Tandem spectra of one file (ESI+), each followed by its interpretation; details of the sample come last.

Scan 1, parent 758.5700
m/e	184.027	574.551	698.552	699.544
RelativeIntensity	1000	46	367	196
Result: Best ion formula, uncertain: C40H82NNaO8P+. This ion alone may not settle the call. Observed at 3378 s.

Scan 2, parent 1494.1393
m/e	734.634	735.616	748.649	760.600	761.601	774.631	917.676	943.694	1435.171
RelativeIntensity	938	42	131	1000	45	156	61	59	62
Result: Best ion formula, uncertain: C80H164N2NaO16P2+. This ion alone may not settle the call. Much of the strong signal is not assigned to this ion. Observed at 3277 s.

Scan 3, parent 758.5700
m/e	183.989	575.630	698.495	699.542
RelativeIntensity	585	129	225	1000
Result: Best ion formula, uncertain: C40H82NNaO8P+. This ion alone may not settle the call. Much of the strong signal is not assigned to this ion. Observed at 3251 s.

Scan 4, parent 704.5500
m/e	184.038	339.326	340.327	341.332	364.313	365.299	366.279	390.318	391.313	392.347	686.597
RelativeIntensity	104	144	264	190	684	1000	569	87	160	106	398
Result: Best ion formula, uncertain: C39H77NO7P+. What was isolated is the M+2 isotope of that ion. Observed at 3421 s.

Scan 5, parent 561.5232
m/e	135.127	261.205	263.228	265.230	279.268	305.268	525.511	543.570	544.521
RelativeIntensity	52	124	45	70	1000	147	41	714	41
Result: Ion C37H69O3+, likely [M+H]+ of C37H68O3; structure open. A better scan would help confirm this. Observed at 3425 s.
Peak formulas, by exact mass: m/z 279.268 C19H35O+

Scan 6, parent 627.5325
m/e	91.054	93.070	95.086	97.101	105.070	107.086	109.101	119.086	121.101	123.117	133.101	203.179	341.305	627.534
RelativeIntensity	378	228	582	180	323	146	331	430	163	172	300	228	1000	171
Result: Best ion formula, uncertain: C41H71O4+. Observed at 3344 s.
Peak formulas, by exact mass: m/z 627.534 C41H71O4+ (precursor); m/z 341.305 C21H41O3+; m/z 203.179 C15H23+; m/z 133.101 C10H13+; m/z 123.117 C9H15+; m/z 121.101 C9H13+; m/z 119.086 C9H11+; m/z 109.101 C8H13+; m/z 107.086 C8H11+; m/z 105.070 C8H9+; m/z 97.101 C7H13+; m/z 95.086 C7H11+; m/z 93.070 C7H9+; m/z 91.054 C7H7+

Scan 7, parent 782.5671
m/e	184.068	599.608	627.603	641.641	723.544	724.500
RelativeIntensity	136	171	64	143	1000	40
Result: Best ion formula, uncertain: C42H82NNaO8P+. A better scan would help confirm this. Much of the strong signal is not assigned to this ion. Observed at 3378 s.

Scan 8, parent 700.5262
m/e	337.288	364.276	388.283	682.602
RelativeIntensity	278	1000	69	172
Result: Composition C39H75NO7P+; not identified further. A better scan would help confirm this. Observed at 3282 s.

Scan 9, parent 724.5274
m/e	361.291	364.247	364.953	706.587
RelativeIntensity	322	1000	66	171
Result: Best ion formula, uncertain: C41H75NO7P+. A better scan would help confirm this. Observed at 3366 s.
Peak formulas, by exact mass: m/z 364.247 C21H34NO4+; m/z 361.291 C27H37+

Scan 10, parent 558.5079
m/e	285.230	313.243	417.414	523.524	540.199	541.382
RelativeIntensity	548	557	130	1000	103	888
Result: Best ion formula, uncertain: C33H68NO5+. A better scan would help confirm this. Much of the strong signal is not assigned to this ion. Observed at 3420 s.

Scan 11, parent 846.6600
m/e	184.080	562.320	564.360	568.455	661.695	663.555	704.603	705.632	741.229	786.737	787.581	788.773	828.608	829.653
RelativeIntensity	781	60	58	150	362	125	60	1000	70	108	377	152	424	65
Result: Best ion formula, uncertain: C54H88NO6+. Observed at 3404 s.

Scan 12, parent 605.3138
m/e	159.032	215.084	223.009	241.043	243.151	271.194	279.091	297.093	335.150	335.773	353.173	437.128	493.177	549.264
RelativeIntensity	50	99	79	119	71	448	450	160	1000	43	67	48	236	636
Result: Composition C33H51O6P2+; not identified further. A better scan would help confirm this. Observed at 3363 s.

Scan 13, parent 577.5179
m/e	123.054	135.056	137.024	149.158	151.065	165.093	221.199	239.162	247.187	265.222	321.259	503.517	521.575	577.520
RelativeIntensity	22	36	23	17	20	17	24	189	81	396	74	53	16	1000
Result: Composition C37H69O4+; not identified further. A better scan would help confirm this. Observed at 3319 s.

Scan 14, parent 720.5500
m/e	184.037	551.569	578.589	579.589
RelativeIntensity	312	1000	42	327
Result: Formula candidates: C39H79NO8P+ 0.30. Observed at 3302 s.

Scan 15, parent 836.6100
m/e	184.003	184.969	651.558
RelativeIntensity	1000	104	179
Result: Best ion formula, uncertain: C44H86NO13+. A better scan would help confirm this. Observed at 3343 s.
Peak formulas, by exact mass: m/z 651.558 C40H75O6+

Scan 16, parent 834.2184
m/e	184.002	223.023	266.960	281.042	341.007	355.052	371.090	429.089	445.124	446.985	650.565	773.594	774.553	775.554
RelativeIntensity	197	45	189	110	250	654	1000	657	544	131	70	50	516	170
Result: Likely siloxane background ion. A better scan would help confirm this. Observed at 3390 s.

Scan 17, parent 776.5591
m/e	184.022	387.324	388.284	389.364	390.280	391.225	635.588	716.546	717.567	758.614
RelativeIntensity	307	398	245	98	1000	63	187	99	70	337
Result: Tentatively the lipid PE 40:5 (C45H80NO8P, [M+H-H2O]+). A better scan would help confirm this. Observed at 3295 s.
Peak formulas, by exact mass: m/z 390.280 C27H36NO+; m/z 389.364 C23H49O4+; m/z 388.284 C24H38NO3+

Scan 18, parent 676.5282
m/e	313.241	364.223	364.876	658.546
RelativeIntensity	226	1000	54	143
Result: Composition C37H75NO7P+; not identified further. A better scan would help confirm this. Observed at 3411 s.

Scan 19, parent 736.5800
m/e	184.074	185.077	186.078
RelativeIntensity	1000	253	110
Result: Tentatively the lipid PC O-32:0;O (C40H82NO8P, [M+H]+). Observed at 3286 s.
Peak formulas, by exact mass: m/z 184.074 C5H15NO4P+

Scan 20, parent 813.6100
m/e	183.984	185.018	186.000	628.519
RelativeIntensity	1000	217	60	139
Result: Best ion formula, uncertain: C45H86N2O8P+. This ion alone may not settle the call. Much of the strong signal is not assigned to this ion. Observed at 3397 s.

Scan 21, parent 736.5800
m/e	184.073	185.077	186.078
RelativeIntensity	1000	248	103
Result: Tentatively the lipid PC O-32:0;O (C40H82NO8P, [M+H]+). Observed at 3359 s.
Peak formulas, by exact mass: m/z 184.073 C5H15NO4P+

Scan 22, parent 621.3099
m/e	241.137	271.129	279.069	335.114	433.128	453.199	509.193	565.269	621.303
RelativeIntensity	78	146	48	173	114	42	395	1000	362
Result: Composition C33H51O7P2+; not identified further. A better scan would help confirm this. Much of the strong signal is not assigned to this ion. Observed at 3379 s.

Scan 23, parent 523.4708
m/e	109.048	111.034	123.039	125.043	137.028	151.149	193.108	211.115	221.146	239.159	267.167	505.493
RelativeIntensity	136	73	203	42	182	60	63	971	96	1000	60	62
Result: Composition C33H63O4+; not identified further. A better scan would help confirm this. Observed at 3422 s.

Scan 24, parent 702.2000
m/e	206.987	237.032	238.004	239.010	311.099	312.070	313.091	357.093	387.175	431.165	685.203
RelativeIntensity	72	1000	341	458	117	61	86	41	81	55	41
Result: Formula candidates: C31H37NNaO16+ 0.20; C26H41NO19P+ 0.17. Observed at 3364 s.

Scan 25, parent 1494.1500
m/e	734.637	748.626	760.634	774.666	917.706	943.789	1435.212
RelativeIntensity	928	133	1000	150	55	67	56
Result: Best ion formula, uncertain: C80H164N2NaO16P2+. This ion alone may not settle the call. Much of the strong signal is not assigned to this ion. Observed at 3363 s.

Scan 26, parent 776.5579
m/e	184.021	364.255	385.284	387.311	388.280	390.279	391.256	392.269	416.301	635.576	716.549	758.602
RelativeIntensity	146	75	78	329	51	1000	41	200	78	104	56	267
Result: Composition C45H79NO7P+; not identified further. A better scan would help confirm this. Observed at 3374 s.
Peak formulas, by exact mass: m/z 635.576 C44H75O2+

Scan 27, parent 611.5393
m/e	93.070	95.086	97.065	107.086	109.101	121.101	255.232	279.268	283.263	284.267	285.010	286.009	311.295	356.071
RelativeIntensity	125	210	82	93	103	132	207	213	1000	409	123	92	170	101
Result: Fragments with one fitting formula: 121.101 C9H13+, 109.101 C8H13+, 107.086 C8H11+, 97.065 C6H9O+, 95.086 C7H11+, 93.070 C7H9+. Observed at 3399 s.

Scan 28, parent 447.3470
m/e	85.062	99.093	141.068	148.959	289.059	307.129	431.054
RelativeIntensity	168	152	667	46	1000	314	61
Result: Best ion formula, uncertain: C28H47O4+. A better scan would help confirm this. Much of the strong signal is not assigned to this ion. Observed at 3316 s.

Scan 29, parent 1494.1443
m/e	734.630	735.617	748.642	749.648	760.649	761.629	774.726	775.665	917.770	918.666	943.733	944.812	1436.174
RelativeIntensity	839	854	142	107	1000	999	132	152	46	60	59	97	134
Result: Best ion formula, uncertain: C80H164N2NaO16P2+. This ion alone may not settle the call. Much of the strong signal is not assigned to this ion. Observed at 3342 s.

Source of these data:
Source: Mus musculus
Acquired on: LTQ Orbitrap Velos
Sample: method: lipidomics LC-MS/MS positive mode, LTQ Orbitrap Velos; material: lung; time: 7 days
Dataset: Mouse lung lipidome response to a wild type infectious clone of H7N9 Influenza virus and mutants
